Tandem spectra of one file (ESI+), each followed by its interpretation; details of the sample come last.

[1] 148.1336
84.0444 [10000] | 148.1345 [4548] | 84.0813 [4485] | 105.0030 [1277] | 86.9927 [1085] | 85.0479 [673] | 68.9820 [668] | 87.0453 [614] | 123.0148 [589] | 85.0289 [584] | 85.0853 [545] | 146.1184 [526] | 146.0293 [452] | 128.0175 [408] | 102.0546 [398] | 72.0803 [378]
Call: Small ions: 146.1184 C7H16NO2+. tR 0.3 min.

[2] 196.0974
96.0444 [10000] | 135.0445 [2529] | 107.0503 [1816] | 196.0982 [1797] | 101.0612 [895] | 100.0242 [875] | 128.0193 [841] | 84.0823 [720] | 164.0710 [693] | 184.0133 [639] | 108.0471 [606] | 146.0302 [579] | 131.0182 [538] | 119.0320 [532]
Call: Best ion formula, uncertain: C10H14NO3+. This spectrum alone may not be enough to confirm it. (p = 0.83). tR 0.3 min.
Peak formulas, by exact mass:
  196.0982 C10H14NO3+ precursor
  164.0710 C9H10NO2+ loss of CH4O
  135.0445 C8H7O2+ loss of C2H7NO
  107.0503 C7H7O+ loss of C3H7NO2
  96.0444 C5H6NO+ loss of C5H8O2

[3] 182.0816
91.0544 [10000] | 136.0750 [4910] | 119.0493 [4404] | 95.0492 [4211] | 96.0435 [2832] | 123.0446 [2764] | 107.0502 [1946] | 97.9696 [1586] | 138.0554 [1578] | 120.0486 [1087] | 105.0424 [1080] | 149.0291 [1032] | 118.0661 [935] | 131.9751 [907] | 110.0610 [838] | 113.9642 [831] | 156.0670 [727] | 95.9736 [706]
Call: Likely Tyrosine, NC(Cc1ccc(O)cc1)C(=O)O (C9H11NO3, [M+H]+). (p = 0.86). tR 0.5 min.
Peak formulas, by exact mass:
  138.0554 C7H8NO2+ loss of C2H4O
  136.0750 C8H10NO+ tyrosine immonium
  123.0446 C7H7O2+ loss of C2H5NO
  119.0493 C8H7O+ loss of CH5NO2
  118.0661 C8H8N+ loss of CH2O2 + H2O
  110.0610 C6H8NO+ loss of C3H4O2
  107.0502 C7H7O+ hydroxybenzyl
  95.0492 C6H7O+ loss of C3H5NO2
  91.0544 C7H7+ benzyl/tropylium
Possible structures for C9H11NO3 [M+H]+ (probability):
  Tyrosine, NC(Cc1ccc(O)cc1)C(=O)O (0.86)
  none of these (0.14)

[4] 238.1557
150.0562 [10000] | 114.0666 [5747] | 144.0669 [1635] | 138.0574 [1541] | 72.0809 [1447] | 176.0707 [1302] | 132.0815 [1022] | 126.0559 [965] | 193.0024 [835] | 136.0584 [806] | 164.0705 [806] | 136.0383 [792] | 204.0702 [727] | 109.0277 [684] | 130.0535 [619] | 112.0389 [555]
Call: Small ions: 132.0815 C9H10N+, 126.0559 C6H8NO2+, 112.0389 C5H6NO2+, 72.0809 C4H10N+. tR 0.5 min.

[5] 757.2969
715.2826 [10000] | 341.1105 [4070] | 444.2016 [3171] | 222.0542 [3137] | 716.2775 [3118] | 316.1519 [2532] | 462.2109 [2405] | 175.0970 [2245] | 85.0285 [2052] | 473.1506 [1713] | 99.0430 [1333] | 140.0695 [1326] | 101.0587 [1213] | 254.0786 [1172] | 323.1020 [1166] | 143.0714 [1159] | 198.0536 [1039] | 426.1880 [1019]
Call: Small ions: 85.0285 C4H5O2+. tR 3.0 min.

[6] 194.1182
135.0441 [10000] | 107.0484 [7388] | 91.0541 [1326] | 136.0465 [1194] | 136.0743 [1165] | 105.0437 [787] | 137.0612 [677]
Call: Composition C11H16NO2+; not identified further. This scan alone may not settle the call. (p = 0.98). tR 3.0 min.
Peak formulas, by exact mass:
  135.0441 C8H7O2+ loss of C3H9N
  107.0484 C7H7O+ loss of C4H9NO
  91.0541 C7H7+ loss of C4H9NO2

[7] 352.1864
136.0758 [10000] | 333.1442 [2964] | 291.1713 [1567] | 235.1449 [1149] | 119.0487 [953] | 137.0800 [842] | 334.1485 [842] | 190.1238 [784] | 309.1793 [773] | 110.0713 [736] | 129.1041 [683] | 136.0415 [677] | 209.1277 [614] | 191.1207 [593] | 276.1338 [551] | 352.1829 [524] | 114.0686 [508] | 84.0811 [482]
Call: Best ion formula, uncertain: C17H26N3O5+. (p = 0.56). tR 3.2 min.
Peak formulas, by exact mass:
  291.1713 C16H23N2O3+ loss of CH3NO2
  276.1338 C14H18N3O3+ loss of C3H8O2
  235.1449 C13H19N2O2+ loss of C4H7NO3
  190.1238 C12H16NO+ loss of C5H10N2O4
  136.0758 C8H10NO+
  119.0487 C8H7O+
  110.0713 C5H8N3+
  84.0811 C5H10N+
Possible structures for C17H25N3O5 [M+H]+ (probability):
  Tyr-Val-Ala, CC(NC(=O)C(NC(=O)C(N)Cc1ccc(O)cc1)C(C)C)C(=O)O (0.21)
  Tyr-Ala-Val, CC(NC(=O)C(N)Cc1ccc(O)cc1)C(=O)NC(C(=O)O)C(C)C (0.07)
  Ala-Tyr-Val, CC(N)C(=O)NC(Cc1ccc(O)cc1)C(=O)NC(C(=O)O)C(C)C (0.03)
  none of these (0.69)

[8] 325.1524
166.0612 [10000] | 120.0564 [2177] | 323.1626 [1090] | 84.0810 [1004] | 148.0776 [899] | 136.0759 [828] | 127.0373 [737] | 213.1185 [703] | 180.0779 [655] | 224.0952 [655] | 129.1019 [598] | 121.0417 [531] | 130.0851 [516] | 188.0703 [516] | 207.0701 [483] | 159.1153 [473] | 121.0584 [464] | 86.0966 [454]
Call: Small ions: 136.0759 C8H10NO+, 84.0810 C5H10N+. tR 3.3 min.

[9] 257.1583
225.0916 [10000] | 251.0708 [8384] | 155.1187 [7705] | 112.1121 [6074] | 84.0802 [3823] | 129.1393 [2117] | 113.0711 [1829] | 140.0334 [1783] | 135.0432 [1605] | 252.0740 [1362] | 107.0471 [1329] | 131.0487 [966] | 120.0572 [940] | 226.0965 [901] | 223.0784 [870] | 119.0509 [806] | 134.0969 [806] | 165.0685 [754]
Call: Small ions: 129.1393 C7H17N2+, 84.0802 C5H10N+. tR 3.4 min.

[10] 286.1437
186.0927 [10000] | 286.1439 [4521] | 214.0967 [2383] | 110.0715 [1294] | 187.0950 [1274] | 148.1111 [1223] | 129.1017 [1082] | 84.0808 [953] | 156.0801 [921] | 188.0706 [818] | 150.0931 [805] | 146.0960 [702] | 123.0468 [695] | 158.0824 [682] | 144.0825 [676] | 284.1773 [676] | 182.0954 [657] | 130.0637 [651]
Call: Small ions: 146.0960 C10H12N+, 110.0715 C5H8N3+, 84.0808 C5H10N+. tR 3.7 min.

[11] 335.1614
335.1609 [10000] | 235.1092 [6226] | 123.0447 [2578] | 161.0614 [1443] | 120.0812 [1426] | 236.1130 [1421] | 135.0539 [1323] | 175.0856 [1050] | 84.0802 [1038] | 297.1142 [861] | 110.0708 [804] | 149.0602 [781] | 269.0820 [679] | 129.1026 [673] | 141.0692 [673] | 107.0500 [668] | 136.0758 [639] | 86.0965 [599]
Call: C17H23N2O5+; most likely C17H22N2O5 as [M+H]+. No structure assigned. (p = 0.76). tR 3.7 min.
Peak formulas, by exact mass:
  335.1609 C17H23N2O5+ precursor
  235.1092 C12H15N2O3+ loss of C5H8O2
  149.0602 C9H9O2+ loss of C8H14N2O3
  141.0692 C11H9+ loss of C6H14N2O5
  136.0758 C8H10NO+ loss of C9H13NO4
  129.1026 C6H13N2O+
  123.0447 C7H7O2+
  120.0812 C8H10N+
  107.0500 C7H7O+
  86.0965 C5H12N+
  84.0802 C5H10N+

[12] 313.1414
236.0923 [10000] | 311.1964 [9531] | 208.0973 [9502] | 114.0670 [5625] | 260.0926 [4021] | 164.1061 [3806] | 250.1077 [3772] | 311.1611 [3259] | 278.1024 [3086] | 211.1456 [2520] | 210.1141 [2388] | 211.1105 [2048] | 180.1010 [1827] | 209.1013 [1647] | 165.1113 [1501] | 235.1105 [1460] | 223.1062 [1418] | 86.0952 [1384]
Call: Unassigned. tR 3.7 min.

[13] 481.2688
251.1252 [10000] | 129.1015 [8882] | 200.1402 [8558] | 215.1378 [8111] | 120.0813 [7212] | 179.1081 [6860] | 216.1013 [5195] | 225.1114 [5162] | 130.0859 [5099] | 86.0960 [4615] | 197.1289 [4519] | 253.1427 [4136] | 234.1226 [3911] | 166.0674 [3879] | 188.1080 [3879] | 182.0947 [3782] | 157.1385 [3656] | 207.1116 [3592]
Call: Small ions: 120.0813 C8H10N+, 86.0960 C5H12N+. tR 4.0 min.

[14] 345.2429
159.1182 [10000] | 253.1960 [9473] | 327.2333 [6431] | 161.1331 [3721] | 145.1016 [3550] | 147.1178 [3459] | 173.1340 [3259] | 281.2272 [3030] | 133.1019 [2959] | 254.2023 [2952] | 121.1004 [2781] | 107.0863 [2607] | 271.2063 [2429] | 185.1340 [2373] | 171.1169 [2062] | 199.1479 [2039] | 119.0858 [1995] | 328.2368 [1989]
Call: Composition C22H33O3+; not identified further. (p = 1.00). tR 5.0 min.
Peak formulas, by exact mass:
  327.2333 C22H31O2+ loss of H2O
  281.2272 C21H29+ loss of CH2O2 + H2O
  271.2063 C19H27O+ loss of C3H6O2
  253.1960 C19H25+ loss of C3H8O3
  199.1479 C15H19+ loss of C7H14O3
  171.1169 C13H15+ loss of C9H18O3
  161.1331 C12H17+ loss of C10H16O3
  147.1178 C11H15+ loss of C11H18O3
  145.1016 C11H13+
  133.1019 C10H13+
  119.0858 C9H11+
  107.0863 C8H11+
Possible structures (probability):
  Dinorhyocholic acid, CC(C(=O)O)C1CCC2C3C(O)C(O)C4CC(O)CCC4(C)C3CCC12C as [M+H-2H2O]+ (0.17)
  CC1C(=O)OC2CC3C4CCC5CC6OC6CC5(C)C4CCC3(C)C21 as [M+H]+ (0.09)
  CC1C(=O)OC2CC3C4CCC5CC(O)C(O)CC5(C)C4CCC3(C)C21 as [M+H-H2O]+ (0.07)
  CC(C(=O)O)C1CCC2C3CC(=O)C45CC4CCC5(C)C3CCC12C as [M+H]+ (0.04)
  CC1C(=O)OC2CC3C4CCC5CC(=O)CCC5(C)C4CCC3(C)C21 as [M+H]+ (0.04)
  none of these (0.59)

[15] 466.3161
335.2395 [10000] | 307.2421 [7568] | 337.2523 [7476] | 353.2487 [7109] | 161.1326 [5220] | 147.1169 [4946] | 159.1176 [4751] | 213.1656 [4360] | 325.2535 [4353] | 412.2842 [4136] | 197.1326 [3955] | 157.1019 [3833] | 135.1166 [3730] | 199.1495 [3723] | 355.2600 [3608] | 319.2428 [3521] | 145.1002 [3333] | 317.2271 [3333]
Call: Composition C26H44NO6+; not identified further. Likely class: Steroids and steroid derivatives. (p = 0.99). tR 5.1 min.
Peak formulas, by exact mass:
  412.2842 C26H38NO3+ loss of 3 H2O
  353.2487 C24H33O2+ loss of C2H11NO4
  337.2523 C24H33O+ loss of C2H11NO5
  325.2535 C23H33O+ loss of C3H11NO5
  319.2428 C24H31+ loss of C2H13NO6
  317.2271 C24H29+ loss of C2H15NO6
  307.2421 C23H31+ loss of C3H13NO6
  199.1495 C15H19+
  197.1326 C15H17+
  161.1326 C12H17+
  159.1176 C12H15+
  157.1019 C12H13+
  147.1169 C11H15+
  135.1166 C10H15+

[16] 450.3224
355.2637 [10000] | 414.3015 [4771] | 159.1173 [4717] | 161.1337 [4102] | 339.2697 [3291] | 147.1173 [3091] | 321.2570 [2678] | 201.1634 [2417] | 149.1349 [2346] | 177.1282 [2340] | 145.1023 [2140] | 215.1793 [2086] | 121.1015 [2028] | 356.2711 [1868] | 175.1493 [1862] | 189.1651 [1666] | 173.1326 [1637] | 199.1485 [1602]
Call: [M+H]+ of C26H43NO5; a weak lead is Glycoursodeoxycholic acid, CC(CCC(=O)NCC(=O)O)C1CCC2C3C(O)CC4CC(O)CCC4(C)C3CCC12C or something close to it. (p = 0.60). tR 5.9 min.
Peak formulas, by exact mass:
  414.3015 C26H40NO3+ loss of 2 H2O
  356.2711 C24H36O2+•
  355.2637 C24H35O2+ loss of C2H9NO3
  339.2697 C24H35O+ loss of C2H9NO4
  321.2570 C24H33+ loss of C2H11NO5
  215.1793 C16H23+
  201.1634 C15H21+
  199.1485 C15H19+
  189.1651 C14H21+
  177.1282 C12H17O+
  175.1493 C13H19+
  173.1326 C13H17+
  161.1337 C12H17+
  159.1173 C12H15+
  147.1173 C11H15+
  145.1023 C11H13+
  121.1015 C9H13+
Possible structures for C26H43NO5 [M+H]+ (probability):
  Glycoursodeoxycholic acid, CC(CCC(=O)NCC(=O)O)C1CCC2C3C(O)CC4CC(O)CCC4(C)C3CCC12C (0.06)
  Glycohyodeoxycholic acid, CC(CCC(=O)NCC(=O)O)C1CCC2C3CC(O)C4CC(O)CCC4(C)C3CCC12C (0.04)
  glycodeoxycholic acid, CC(CCC(=O)NCC(=O)O)C1CCC2C3CCC4CC(O)CCC4(C)C3CC(O)C12C (0.03)
  none of these (0.87)

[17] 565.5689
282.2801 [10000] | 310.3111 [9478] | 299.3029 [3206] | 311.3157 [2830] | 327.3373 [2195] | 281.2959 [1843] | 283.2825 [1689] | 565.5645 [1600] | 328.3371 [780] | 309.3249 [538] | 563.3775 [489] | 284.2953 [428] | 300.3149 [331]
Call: Likely N-[2-(hexadecanoylamino)ethyl]octadecanamide, CCCCCCCCCCCCCCCCCC(=O)NCCNC(=O)CCCCCCCCCCCCCCC or a close isomer (C36H72N2O2, [M+H]+). (p = 0.73). tR 9.7 min.
Peak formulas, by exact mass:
  565.5645 C36H73N2O2+ precursor
  327.3373 C20H43N2O+
  310.3111 C20H40NO+
  284.2953 C18H38NO+
  282.2801 C18H36NO+
  281.2959 C18H37N2+
Possible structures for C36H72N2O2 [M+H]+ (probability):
  N-[2-(hexadecanoylamino)ethyl]octadecanamide, CCCCCCCCCCCCCCCCCC(=O)NCCNC(=O)CCCCCCCCCCCCCCC (0.73)
  none of these (0.27)

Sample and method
Source: Rattus norvegicus
Instrument: impact
Material: cecal content
Method: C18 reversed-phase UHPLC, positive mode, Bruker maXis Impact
Keywords: GNPS, Metabolomics
MassIVE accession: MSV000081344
